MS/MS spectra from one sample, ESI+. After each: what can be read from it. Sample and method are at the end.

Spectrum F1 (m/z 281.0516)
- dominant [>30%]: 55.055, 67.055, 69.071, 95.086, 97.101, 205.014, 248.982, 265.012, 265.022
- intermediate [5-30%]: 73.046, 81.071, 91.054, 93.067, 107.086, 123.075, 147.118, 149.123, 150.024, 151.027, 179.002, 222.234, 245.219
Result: Fragments with one fitting formula: 69.071 C5H9+, 67.055 C5H7+, 55.055 C4H7+. It comes off at 443 s.

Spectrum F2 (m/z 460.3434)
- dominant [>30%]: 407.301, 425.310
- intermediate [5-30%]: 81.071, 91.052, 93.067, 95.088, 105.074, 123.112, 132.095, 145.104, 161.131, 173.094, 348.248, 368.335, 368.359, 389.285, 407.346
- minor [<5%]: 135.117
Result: Ranked ion formulas (unconfirmed): C25H50NO4S+ (score 0.15, explains 65%). Fragments with one fitting formula: 81.071 C6H9+. It comes off at 443 s.

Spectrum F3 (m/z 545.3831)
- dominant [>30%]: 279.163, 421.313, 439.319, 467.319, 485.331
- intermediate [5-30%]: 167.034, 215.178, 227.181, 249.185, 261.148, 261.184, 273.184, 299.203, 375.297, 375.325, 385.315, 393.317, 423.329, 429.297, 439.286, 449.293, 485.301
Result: Best ion formula, uncertain: C33H53O6+. (p = 0.84). It comes off at 446 s.

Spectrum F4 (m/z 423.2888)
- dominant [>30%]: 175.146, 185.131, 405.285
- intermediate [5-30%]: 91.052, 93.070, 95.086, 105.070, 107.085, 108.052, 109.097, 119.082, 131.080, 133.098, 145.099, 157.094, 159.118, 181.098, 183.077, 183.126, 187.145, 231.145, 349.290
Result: Assigned ions: 349.290 C26H37+, 185.131 C14H17+, 95.086 C7H11+, 93.070 C7H9+. Best ion formula, uncertain: C28H39O3+. It comes off at 446 s.

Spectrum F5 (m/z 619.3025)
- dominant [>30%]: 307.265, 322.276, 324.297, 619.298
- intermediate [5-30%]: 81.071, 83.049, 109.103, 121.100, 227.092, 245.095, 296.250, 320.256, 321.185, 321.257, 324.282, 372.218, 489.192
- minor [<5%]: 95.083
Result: Ranked ion formulas (unconfirmed): C33H48O9P+ (score 0.24, explains 90%). Fragments with one fitting formula: 81.071 C6H9+. It comes off at 448 s.

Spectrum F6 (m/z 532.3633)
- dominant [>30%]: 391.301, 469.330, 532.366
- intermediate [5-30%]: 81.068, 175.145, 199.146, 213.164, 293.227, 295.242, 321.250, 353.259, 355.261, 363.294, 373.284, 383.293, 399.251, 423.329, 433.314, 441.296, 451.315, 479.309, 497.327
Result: Best ion formula, uncertain: C31H50NO6+. (p = 0.60). It comes off at 448 s.

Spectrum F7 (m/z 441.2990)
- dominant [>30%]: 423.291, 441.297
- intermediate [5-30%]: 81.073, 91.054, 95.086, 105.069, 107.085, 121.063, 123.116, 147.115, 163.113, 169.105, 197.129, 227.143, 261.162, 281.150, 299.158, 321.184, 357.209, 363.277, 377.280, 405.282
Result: Fragment formulas: 423.291 C28H39O3+, 357.209 C22H29O4+, 107.085 C8H11+. Best ion formula, uncertain: C28H41O4+. (p = 0.60). It comes off at 449 s.

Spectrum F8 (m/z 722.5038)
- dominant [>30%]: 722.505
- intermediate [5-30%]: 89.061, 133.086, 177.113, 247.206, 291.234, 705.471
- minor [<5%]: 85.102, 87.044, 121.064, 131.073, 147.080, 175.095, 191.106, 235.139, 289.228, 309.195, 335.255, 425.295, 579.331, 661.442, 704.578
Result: Peaks explained: 291.234 C19H31O2+, 247.206 C17H27O+, 133.086 C6H13O3+. Best ion formula, uncertain: C37H72NO12+. It comes off at 451 s.

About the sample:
Source given for the study: unidentified soil organisms
MS platform: TripleTOF 5600
Run details: method: positive mode, TripleTOF 5600; material: soil
Study: Nitrogen deposition soil samples
